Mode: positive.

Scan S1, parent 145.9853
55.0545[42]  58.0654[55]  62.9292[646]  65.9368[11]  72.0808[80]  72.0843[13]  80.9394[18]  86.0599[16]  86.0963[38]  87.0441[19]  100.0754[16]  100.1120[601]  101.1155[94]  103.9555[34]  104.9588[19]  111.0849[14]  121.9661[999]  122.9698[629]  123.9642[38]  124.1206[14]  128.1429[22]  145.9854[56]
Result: Likely inorganic or metal-containing ion. A better scan would help confirm this. Confidence 0.78. It comes off at 509 s.

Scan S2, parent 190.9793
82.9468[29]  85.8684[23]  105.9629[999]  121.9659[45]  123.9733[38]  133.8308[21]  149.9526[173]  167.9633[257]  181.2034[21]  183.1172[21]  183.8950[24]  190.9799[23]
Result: Likely inorganic or metal-containing ion. Confidence 0.80. It comes off at 513 s.

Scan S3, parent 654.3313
55.0545[34]  57.0701[374](C4H9+)  65.0387[33]  69.0699[10]  83.0490[370](C5H7O+)  98.9839[22]  105.0695[43](C8H9+)  117.0695[15]  119.0854[33]  129.0695[13]  132.0934[19]  133.1013[26]  141.0701[61](C11H9+)  147.0802[12]  147.1167[304](C11H15+)  151.0154[46](C4H8O4P+)  159.0802[37]  161.1325[18]  163.0155[31]  169.0760[19]  175.0153[61](C6H8O4P+)  181.0252[11]  227.0467[41](C10H12O4P+)  239.0467[73](C11H12O4P+)  260.9916[12]  283.1083[14]  295.1083[11]  337.0230[455](C11H15O8P2+)  393.0851[226](C15H23O8P2+)  393.1369[17]  413.0550[33]  469.1188[121](C21H27O8P2+)  525.1794[229](C25H35O8P2+)  581.2419[527](C29H43O8P2+ (C4H11N lost))  637.3041[999](C33H51O8P2+ (NH3 lost))
Result: [M+NH4]+ of C33H50O8P2; best candidate, uncertain: CC(C)(C)c1ccc(OP2(=O)OCC3(CO2)COP(=O)(Oc2ccc(C(C)(C)C)cc2C(C)(C)C)OC3)c(C(C)(C)C)c1. Confidence 0.51. It comes off at 515 s.
Ranked candidates for C33H50O8P2 [M+NH4]+: CC(C)(C)c1ccc(OP2(=O)OCC3(CO2)COP(=O)(Oc2ccc(C(C)(C)C)cc2C(C)(C)C)OC3)c(C(C)(C)C)c1, p=0.51 | other, p=0.49

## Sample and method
Mass spectrometer: Q Exactive
Sample metadata: run type: blank
Dataset: BAAT knockout mouse metabolome
Repository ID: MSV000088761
